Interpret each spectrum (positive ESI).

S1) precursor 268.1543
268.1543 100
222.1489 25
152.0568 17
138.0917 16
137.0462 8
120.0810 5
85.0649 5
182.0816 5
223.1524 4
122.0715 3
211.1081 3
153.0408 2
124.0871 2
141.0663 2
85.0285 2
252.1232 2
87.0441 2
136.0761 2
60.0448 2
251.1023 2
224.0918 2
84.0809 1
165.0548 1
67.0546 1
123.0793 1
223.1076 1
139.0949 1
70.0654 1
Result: Best ion formula, uncertain: C14H22NO4+. RT 25 s.
Annotated peaks: m/z 60.0448 C2H6NO+; m/z 67.0546 C5H7+; m/z 70.0654 C4H8N+ (loss of C10H14O4); m/z 84.0809 C5H10N+ (loss of C9H12O4); m/z 85.0285 C4H5O2+ (loss of C10H17NO2); m/z 85.0649 C5H9O+ (loss of C9H13NO3); m/z 87.0441 C4H7O2+ (loss of C10H15NO2); m/z 120.0810 C8H10N+ (loss of C6H12O4); m/z 136.0761 C8H10NO+ (loss of C6H12O3); m/z 138.0917 C8H12NO+ (loss of C6H10O3); m/z 165.0548 C9H9O3+ (loss of C5H13NO); m/z 182.0816 C9H12NO3+ (loss of C5H10O); m/z 222.1489 C13H20NO2+ (loss of CH2O2); m/z 224.0918 C11H14NO4+ (loss of C3H8); m/z 252.1232 C13H18NO4+ (loss of CH4); m/z 268.1543 C14H22NO4+ (precursor)

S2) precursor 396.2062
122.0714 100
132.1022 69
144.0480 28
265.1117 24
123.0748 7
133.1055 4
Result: Fragments with one fitting formula: 132.1022 C6H14NO2+, 122.0714 C6H8N3+. Candidate ion formulas, none certain: C18H30N5O3S+ (90% of fragment height). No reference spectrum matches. RT 17 s.

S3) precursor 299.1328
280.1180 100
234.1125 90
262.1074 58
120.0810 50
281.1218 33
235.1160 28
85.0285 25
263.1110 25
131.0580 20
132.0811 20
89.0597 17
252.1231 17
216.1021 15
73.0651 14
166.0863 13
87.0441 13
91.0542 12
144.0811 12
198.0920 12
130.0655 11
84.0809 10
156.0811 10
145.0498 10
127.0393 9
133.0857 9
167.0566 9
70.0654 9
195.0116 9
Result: Fragments with one fitting formula: 156.0811 C11H10N+, 145.0498 C6H9O4+, 144.0811 C10H10N+, 132.0811 C9H10N+, 130.0655 C9H8N+, 127.0393 C6H7O3+, 120.0810 C8H10N+, 91.0542 C7H7+, 89.0597 C4H9O2+, 87.0441 C4H7O2+, 85.0285 C4H5O2+, 84.0809 C5H10N+, 73.0651 C4H9O+, 70.0654 C4H8N+. No confident formula. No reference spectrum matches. RT 37 s.

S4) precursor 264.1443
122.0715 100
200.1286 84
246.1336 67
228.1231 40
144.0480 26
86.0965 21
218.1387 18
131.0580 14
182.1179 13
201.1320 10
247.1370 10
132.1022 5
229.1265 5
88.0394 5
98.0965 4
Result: Ion C11H22NO6+, likely [M+H]+ of C11H21NO6; structure open. RT 23 s.
Ranked candidates for C11H21NO6 [M+H]+: CC(C)CC(NCC(=O)C(O)C(O)CO)C(=O)O 19%; CC(C)CC(NCC1(O)OCC(O)C1O)C(=O)O (in silico) 6%; something else 75%
Annotated peaks: m/z 86.0965 C5H12N+ (loss of C6H10O6); m/z 88.0394 C3H6NO2+ (loss of C8H16O4); m/z 98.0965 C6H12N+ (loss of C5H10O6); m/z 132.1022 C6H14NO2+ (loss of C5H8O4); m/z 182.1179 C10H16NO2+ (loss of CH6O4); m/z 200.1286 C10H18NO3+ (loss of CH2O2 + H2O); m/z 218.1387 C10H20NO4+ (loss of CH2O2); m/z 228.1231 C11H18NO4+ (loss of 2 H2O); m/z 246.1336 C11H20NO5+ (loss of H2O)

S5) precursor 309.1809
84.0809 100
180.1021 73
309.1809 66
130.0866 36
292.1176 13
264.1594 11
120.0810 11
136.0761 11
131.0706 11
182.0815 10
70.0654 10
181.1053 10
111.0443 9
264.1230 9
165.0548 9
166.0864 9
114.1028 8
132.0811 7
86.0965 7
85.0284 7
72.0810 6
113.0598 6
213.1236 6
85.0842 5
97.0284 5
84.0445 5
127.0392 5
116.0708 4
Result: Best ion formula, uncertain: C16H25N2O4+. RT 34 s.
Annotated peaks: m/z 70.0654 C4H8N+; m/z 72.0810 C4H10N+; m/z 84.0445 C4H6NO+; m/z 84.0809 C5H10N+; m/z 85.0284 C4H5O2+; m/z 86.0965 C5H12N+; m/z 97.0284 C5H5O2+; m/z 111.0443 C6H7O2+ (loss of C10H18N2O2); m/z 113.0598 C6H9O2+ (loss of C10H16N2O2); m/z 116.0708 C5H10NO2+ (loss of C11H15NO2); m/z 120.0810 C8H10N+ (loss of C8H15NO4); m/z 127.0392 C6H7O3+ (loss of C10H18N2O); m/z 130.0866 C6H12NO2+ (loss of C10H13NO2); m/z 131.0706 C6H11O3+ (loss of C10H14N2O); m/z 132.0811 C9H10N+ (loss of C7H15NO4); m/z 136.0761 C8H10NO+ (loss of C8H15NO3); m/z 165.0548 C9H9O3+ (loss of C7H16N2O); m/z 166.0864 C9H12NO2+ (loss of C7H13NO2); m/z 180.1021 C10H14NO2+ (loss of C6H11NO2); m/z 182.0815 C9H12NO3+ (loss of C7H13NO); m/z 213.1236 C10H17N2O3+ (loss of C6H8O); m/z 264.1230 C14H18NO4+ (loss of C2H7N); m/z 264.1594 C15H22NO3+ (loss of CH3NO); m/z 309.1809 C16H25N2O4+ (precursor)

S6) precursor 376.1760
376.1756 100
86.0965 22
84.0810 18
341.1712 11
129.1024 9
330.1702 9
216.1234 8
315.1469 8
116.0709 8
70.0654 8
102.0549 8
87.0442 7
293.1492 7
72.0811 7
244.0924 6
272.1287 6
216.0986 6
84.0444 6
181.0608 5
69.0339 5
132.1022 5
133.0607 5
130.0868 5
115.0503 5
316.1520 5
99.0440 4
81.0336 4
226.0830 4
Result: Best ion formula, uncertain: C20H26NO6+. RT 46 s.
Annotated peaks: m/z 69.0339 C4H5O+; m/z 70.0654 C4H8N+; m/z 72.0811 C4H10N+; m/z 81.0336 C5H5O+; m/z 84.0444 C4H6NO+; m/z 84.0810 C5H10N+; m/z 86.0965 C5H12N+; m/z 87.0442 C4H7O2+; m/z 99.0440 C5H7O2+; m/z 102.0549 C4H8NO2+; m/z 116.0709 C5H10NO2+; m/z 130.0868 C6H12NO2+; m/z 132.1022 C6H14NO2+; m/z 216.1234 C10H18NO4+ (loss of C10H8O2); m/z 226.0830 C11H14O5+•; m/z 272.1287 C16H18NO3+ (loss of C4H8O3); m/z 315.1469 C18H21NO4+•; m/z 330.1702 C19H24NO4+ (loss of CH2O2); m/z 376.1756 C20H26NO6+ (precursor)

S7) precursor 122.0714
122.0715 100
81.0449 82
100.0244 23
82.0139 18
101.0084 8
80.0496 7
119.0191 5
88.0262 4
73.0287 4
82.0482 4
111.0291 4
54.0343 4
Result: Best ion formula, uncertain: C6H8N3+. This spectrum alone may not be enough to confirm it. RT 14 s.
Annotated peaks: m/z 54.0343 C3H4N+ (loss of C3H4N2); m/z 80.0496 C5H6N+ (loss of CH2N2); m/z 81.0449 C4H5N2+ (loss of C2H3N); m/z 122.0715 C6H8N3+ (precursor)

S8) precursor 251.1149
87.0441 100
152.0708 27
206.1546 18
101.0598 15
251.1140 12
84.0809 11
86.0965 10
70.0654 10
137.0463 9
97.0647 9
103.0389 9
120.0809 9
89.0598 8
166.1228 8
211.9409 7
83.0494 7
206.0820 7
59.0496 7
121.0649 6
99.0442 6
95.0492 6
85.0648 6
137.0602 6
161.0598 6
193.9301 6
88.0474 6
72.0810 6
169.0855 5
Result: Fragments with one fitting formula: 152.0708 C8H10NO2+, 137.0463 C5H5N4O+, 121.0649 C8H9O+, 120.0809 C8H10N+, 103.0389 C4H7O3+, 101.0598 C5H9O2+, 99.0442 C5H7O2+, 97.0647 C6H9O+, 95.0492 C6H7O+, 89.0598 C4H9O2+, 87.0441 C4H7O2+, 86.0965 C5H12N+, 85.0648 C5H9O+, 84.0809 C5H10N+, 83.0494 C5H7O+, 72.0810 C4H10N+, 70.0654 C4H8N+, 59.0496 C3H7O+. No confident formula. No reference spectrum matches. RT 79 s.

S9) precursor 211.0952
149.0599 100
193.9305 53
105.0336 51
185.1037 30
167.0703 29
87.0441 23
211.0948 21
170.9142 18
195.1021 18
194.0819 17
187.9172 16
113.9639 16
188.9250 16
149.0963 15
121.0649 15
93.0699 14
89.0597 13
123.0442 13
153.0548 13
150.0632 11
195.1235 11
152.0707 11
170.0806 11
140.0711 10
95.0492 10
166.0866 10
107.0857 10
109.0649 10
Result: Fragments with one fitting formula: 166.0866 C9H12NO2+, 153.0548 C8H9O3+, 152.0707 C8H10NO2+, 149.0963 C10H13O+, 140.0711 C7H10NO2+, 123.0442 C7H7O2+, 121.0649 C8H9O+, 109.0649 C7H9O+, 107.0857 C8H11+, 95.0492 C6H7O+, 93.0699 C7H9+, 89.0597 C4H9O2+, 87.0441 C4H7O2+. No confident formula. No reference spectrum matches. RT 43 s.

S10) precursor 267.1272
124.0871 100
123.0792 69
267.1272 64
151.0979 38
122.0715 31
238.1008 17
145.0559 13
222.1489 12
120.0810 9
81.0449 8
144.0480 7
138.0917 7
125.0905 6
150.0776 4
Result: Best ion formula, uncertain: C12H19N4OS+. RT 29 s.
Annotated peaks: m/z 81.0449 C4H5N2+ (loss of C8H14N2OS); m/z 120.0810 C8H10N+ (loss of C4H9N3OS); m/z 122.0715 C6H8N3+ (loss of C6H11NOS); m/z 123.0792 C6H9N3+•; m/z 124.0871 C6H10N3+ (loss of C6H9NOS); m/z 138.0917 C8H12NO+ (loss of C4H7N3S); m/z 144.0480 C6H10NOS+ (loss of C6H9N3); m/z 151.0979 C7H11N4+ (loss of C5H8OS); m/z 238.1008 C11H16N3OS+ (loss of CH3N); m/z 267.1272 C12H19N4OS+ (precursor)

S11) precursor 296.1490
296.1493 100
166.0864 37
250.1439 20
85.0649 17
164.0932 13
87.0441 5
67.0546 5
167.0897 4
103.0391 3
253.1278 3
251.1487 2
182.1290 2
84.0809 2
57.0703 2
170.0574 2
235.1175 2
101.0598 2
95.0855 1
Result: Best ion formula, uncertain: C15H22NO5+. This scan alone may not settle the call. RT 61 s.
Annotated peaks: m/z 57.0703 C4H9+; m/z 67.0546 C5H7+; m/z 84.0809 C5H10N+; m/z 85.0649 C5H9O+; m/z 87.0441 C4H7O2+; m/z 95.0855 C7H11+; m/z 101.0598 C5H9O2+ (loss of C10H13NO3); m/z 103.0391 C4H7O3+ (loss of C11H15NO2); m/z 166.0864 C9H12NO2+ (loss of C6H10O3); m/z 250.1439 C14H20NO3+ (loss of CH2O2); m/z 296.1493 C15H22NO5+ (precursor)

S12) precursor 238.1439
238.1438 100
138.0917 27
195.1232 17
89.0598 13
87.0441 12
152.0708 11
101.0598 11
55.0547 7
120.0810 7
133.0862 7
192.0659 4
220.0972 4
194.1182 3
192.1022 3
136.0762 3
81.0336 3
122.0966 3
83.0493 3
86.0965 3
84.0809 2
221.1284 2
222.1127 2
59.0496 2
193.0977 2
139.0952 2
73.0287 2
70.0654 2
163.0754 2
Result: Ion C13H20NO3+, likely [M+H]+ of C13H19NO3; structure open. RT 31 s.
Annotated peaks: m/z 55.0547 C4H7+ (loss of C9H13NO3); m/z 59.0496 C3H7O+ (loss of C10H13NO2); m/z 70.0654 C4H8N+ (loss of C9H12O3); m/z 73.0287 C3H5O2+ (loss of C10H15NO); m/z 81.0336 C5H5O+ (loss of C8H15NO2); m/z 83.0493 C5H7O+ (loss of C8H13NO2); m/z 84.0809 C5H10N+ (loss of C8H10O3); m/z 86.0965 C5H12N+ (loss of C8H8O3); m/z 87.0441 C4H7O2+ (loss of C9H13NO); m/z 101.0598 C5H9O2+ (loss of C8H11NO); m/z 120.0810 C8H10N+ (loss of C5H10O3); m/z 122.0966 C8H12N+ (loss of C5H8O3); m/z 136.0762 C8H10NO+ (loss of C5H10O2); m/z 138.0917 C8H12NO+ (loss of C5H8O2); m/z 152.0708 C8H10NO2+ (loss of C5H10O); m/z 163.0754 C10H11O2+ (loss of C3H9NO); m/z 192.1022 C11H14NO2+ (loss of C2H6O); m/z 194.1182 C11H16NO2+ (loss of C2H4O); m/z 222.1127 C12H16NO3+ (loss of CH4); m/z 238.1438 C13H20NO3+ (precursor)

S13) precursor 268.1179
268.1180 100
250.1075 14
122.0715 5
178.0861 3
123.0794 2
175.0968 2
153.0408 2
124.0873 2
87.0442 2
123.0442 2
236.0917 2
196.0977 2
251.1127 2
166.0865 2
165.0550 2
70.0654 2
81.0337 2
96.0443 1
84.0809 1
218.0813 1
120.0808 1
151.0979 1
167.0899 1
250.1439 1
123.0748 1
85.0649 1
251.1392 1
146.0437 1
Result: Ion C13H18NO5+, likely [M+H]+ of C13H17NO5; structure open. RT 41 s.
Ranked candidates for C13H17NO5 [M+H]+: COCCCN1CC23C=CC(O2)C(C(=O)O)C3C1=O 43%; O=C1CCCc2nc(C(O)C(O)C(O)CO)ccc21 4%; COC(=O)C1=CN(CCO)C(=O)C2C(CO)=CCC12 4%; something else 49%
Annotated peaks: m/z 70.0654 C4H8N+ (loss of C9H10O5); m/z 81.0337 C5H5O+ (loss of C8H13NO4); m/z 84.0809 C5H10N+ (loss of C8H8O5); m/z 85.0649 C5H9O+ (loss of C8H9NO4); m/z 87.0442 C4H7O2+ (loss of C9H11NO3); m/z 96.0443 C5H6NO+ (loss of C8H12O4); m/z 120.0808 C8H10N+ (loss of C5H8O5); m/z 123.0442 C7H7O2+ (loss of C6H11NO3); m/z 165.0550 C9H9O3+ (loss of C4H9NO2); m/z 166.0865 C9H12NO2+ (loss of C4H6O3); m/z 175.0968 C8H15O4+ (loss of C5H3NO); m/z 178.0861 C10H12NO2+ (loss of C3H6O3); m/z 196.0977 C10H14NO3+ (loss of C3H4O2); m/z 218.0813 C12H12NO3+ (loss of CH6O2); m/z 236.0917 C12H14NO4+ (loss of CH4O); m/z 250.1075 C13H16NO4+ (loss of H2O); m/z 268.1180 C13H18NO5+ (precursor)

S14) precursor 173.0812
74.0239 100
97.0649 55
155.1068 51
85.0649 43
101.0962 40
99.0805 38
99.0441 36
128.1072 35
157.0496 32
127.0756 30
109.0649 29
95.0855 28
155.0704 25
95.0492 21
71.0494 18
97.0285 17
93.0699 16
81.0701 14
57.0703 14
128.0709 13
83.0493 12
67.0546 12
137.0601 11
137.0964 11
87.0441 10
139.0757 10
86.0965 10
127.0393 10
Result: Composition C8H13O4+; not identified further. RT 36 s.
Annotated peaks: m/z 57.0703 C4H9+ (loss of C4H4O4); m/z 67.0546 C5H7+ (loss of C3H6O4); m/z 71.0494 C4H7O+ (loss of C4H6O3); m/z 81.0701 C6H9+ (loss of C2H4O4); m/z 83.0493 C5H7O+ (loss of C3H6O3); m/z 85.0649 C5H9O+ (loss of C3H4O3); m/z 87.0441 C4H7O2+ (loss of C4H6O2); m/z 93.0699 C7H9+ (loss of CH4O4); m/z 95.0492 C6H7O+ (loss of C2H6O3); m/z 95.0855 C7H11+ (loss of CH2O4); m/z 97.0285 C5H5O2+ (loss of C3H8O2); m/z 97.0649 C6H9O+ (loss of C2H4O3); m/z 99.0441 C5H7O2+ (loss of C3H6O2); m/z 99.0805 C6H11O+ (loss of C2H2O3); m/z 101.0962 C6H13O+ (loss of C2O3); m/z 109.0649 C7H9O+ (loss of CH2O2 + H2O); m/z 127.0393 C6H7O3+ (loss of C2H6O); m/z 127.0756 C7H11O2+ (loss of CH2O2); m/z 137.0601 C8H9O2+ (loss of 2 H2O); m/z 155.0704 C8H11O3+ (loss of H2O); m/z 157.0496 C7H9O4+ (loss of CH4)

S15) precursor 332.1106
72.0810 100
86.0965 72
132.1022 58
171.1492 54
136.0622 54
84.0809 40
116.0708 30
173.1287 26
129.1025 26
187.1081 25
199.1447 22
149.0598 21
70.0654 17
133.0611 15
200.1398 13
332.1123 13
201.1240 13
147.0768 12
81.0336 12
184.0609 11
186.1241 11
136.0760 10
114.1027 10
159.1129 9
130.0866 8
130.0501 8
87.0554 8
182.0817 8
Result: Fragments with one fitting formula: 173.1287 C8H17N2O2+, 171.1492 C9H19N2O+, 159.1129 C7H15N2O2+, 147.0768 C5H11N2O3+, 136.0760 C8H10NO+, 136.0622 C5H6N5+, 132.1022 C6H14NO2+, 130.0866 C6H12NO2+, 130.0501 C5H8NO3+, 129.1025 C6H13N2O+, 116.0708 C5H10NO2+, 114.1027 C5H12N3+, 87.0554 C3H7N2O+, 86.0965 C5H12N+, 84.0809 C5H10N+, 81.0336 C5H5O+, 72.0810 C4H10N+, 70.0654 C4H8N+. No confident formula. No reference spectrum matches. RT 23 s.

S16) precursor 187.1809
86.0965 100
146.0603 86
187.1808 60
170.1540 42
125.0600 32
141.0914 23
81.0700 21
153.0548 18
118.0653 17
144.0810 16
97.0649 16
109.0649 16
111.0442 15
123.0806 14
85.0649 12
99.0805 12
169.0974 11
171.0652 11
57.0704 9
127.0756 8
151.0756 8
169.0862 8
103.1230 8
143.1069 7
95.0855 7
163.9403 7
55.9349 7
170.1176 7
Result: Composition C10H23N2O+; not identified further. This scan alone may not settle the call. RT 60 s.

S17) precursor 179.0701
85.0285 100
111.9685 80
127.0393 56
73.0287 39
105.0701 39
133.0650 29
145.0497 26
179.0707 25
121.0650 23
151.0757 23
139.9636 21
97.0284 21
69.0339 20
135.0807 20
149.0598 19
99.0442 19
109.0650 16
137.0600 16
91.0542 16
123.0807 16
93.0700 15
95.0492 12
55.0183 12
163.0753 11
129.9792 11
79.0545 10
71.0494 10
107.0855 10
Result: Neutral losses: CO to 151.0757, CO2 to 135.0807, CH2O2 to 133.0650, C2H2O3 to 105.0701. Fragments with one fitting formula: 151.0757 C9H11O2+, 137.0600 C8H9O2+, 135.0807 C9H11O+, 127.0393 C6H7O3+, 123.0807 C8H11O+, 121.0650 C8H9O+, 109.0650 C7H9O+, 107.0855 C8H11+, 105.0701 C8H9+, 99.0442 C5H7O2+, 97.0284 C5H5O2+, 95.0492 C6H7O+, 93.0700 C7H9+, 91.0542 C7H7+, 85.0285 C4H5O2+, 79.0545 C6H7+, 73.0287 C3H5O2+, 71.0494 C4H7O+, 69.0339 C4H5O+, 55.0183 C3H3O+. No confident formula. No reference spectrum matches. RT 57 s.

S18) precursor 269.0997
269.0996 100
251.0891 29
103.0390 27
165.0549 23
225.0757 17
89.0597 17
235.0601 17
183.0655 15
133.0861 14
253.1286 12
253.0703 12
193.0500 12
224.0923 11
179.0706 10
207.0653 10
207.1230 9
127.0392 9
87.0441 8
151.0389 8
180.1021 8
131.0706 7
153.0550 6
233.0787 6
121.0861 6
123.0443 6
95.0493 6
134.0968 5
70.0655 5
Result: Neutral losses: H2O to 251.0891, 2 H2O to 233.0787. Fragments with one fitting formula: 134.0968 C9H12N+, 133.0861 C6H13O3+, 131.0706 C6H11O3+, 127.0392 C6H7O3+, 121.0861 C5H13O3+, 103.0390 C4H7O3+, 95.0493 C6H7O+, 89.0597 C4H9O2+, 87.0441 C4H7O2+, 70.0655 C4H8N+. No confident formula. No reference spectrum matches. RT 57 s.

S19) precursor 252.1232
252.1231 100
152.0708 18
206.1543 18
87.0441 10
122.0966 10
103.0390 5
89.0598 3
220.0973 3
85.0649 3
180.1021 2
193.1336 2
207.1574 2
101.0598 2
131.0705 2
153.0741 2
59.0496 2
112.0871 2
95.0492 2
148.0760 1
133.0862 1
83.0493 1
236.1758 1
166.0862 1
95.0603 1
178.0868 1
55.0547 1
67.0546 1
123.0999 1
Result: Ion C13H18NO4+, likely [M+H]+ of C13H17NO4; structure open. RT 69 s.
Annotated peaks: m/z 55.0547 C4H7+ (loss of C9H11NO4); m/z 59.0496 C3H7O+ (loss of C10H11NO3); m/z 67.0546 C5H7+ (loss of C8H11NO4); m/z 83.0493 C5H7O+ (loss of C8H11NO3); m/z 85.0649 C5H9O+ (loss of C8H9NO3); m/z 87.0441 C4H7O2+ (loss of C9H11NO2); m/z 89.0598 C4H9O2+ (loss of C9H9NO2); m/z 95.0492 C6H7O+ (loss of C7H11NO3); m/z 101.0598 C5H9O2+ (loss of C8H9NO2); m/z 103.0390 C4H7O3+ (loss of C9H11NO); m/z 122.0966 C8H12N+ (loss of C5H6O4); m/z 131.0705 C6H11O3+ (loss of C7H7NO); m/z 133.0862 C6H13O3+ (loss of C7H5NO); m/z 148.0760 C9H10NO+ (loss of C4H8O3); m/z 152.0708 C8H10NO2+ (loss of C5H8O2); m/z 166.0862 C9H12NO2+ (loss of C4H6O2); m/z 178.0868 C10H12NO2+ (loss of C3H6O2); m/z 180.1021 C10H14NO2+ (loss of C3H4O2); m/z 220.0973 C12H14NO3+ (loss of CH4O); m/z 252.1231 C13H18NO4+ (precursor)

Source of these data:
Organism: Homo sapiens
MS platform: Q Exactive
Study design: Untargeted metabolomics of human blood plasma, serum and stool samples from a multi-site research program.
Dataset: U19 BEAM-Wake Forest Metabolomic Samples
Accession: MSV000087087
